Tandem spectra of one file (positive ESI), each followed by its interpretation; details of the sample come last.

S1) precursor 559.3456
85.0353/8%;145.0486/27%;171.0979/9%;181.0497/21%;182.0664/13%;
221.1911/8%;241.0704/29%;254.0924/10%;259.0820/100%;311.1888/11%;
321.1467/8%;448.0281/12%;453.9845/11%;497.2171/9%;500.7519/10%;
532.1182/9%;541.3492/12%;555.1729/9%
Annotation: Best ion formula, uncertain: C29H51O10+. A better scan would help confirm this. tR 5.8 min.

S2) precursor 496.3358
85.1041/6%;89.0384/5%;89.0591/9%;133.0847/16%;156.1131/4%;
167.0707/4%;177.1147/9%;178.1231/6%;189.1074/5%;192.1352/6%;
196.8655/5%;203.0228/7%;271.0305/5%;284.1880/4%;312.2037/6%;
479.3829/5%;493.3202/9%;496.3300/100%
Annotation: Small ions: 167.0707 C9H11O3+, 89.0591 C4H9O2+, 89.0384 C7H5+. tR 7.2 min.

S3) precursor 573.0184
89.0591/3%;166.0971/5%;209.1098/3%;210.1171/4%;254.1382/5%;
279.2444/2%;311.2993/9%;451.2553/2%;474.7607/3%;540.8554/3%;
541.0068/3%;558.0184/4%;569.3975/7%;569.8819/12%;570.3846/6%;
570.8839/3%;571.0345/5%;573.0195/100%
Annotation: Small ions: 166.0971 C8H12N3O+, 89.0591 C4H9O2+. tR 7.5 min.

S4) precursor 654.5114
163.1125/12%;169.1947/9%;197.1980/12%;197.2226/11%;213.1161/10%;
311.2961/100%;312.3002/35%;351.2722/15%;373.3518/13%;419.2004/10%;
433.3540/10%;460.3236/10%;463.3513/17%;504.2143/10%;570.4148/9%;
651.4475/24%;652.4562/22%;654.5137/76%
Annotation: Best ion formula, uncertain: C34H72NO10+. A better scan would help confirm this. tR 7.9 min.

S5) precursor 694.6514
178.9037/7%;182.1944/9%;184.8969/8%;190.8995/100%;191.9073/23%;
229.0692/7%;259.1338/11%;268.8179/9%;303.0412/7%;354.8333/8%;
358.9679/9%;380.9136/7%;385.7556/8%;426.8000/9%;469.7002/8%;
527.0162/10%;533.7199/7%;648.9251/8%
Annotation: Likely inorganic or metal-containing ion. Confidence 0.65. tR 9.3 min.
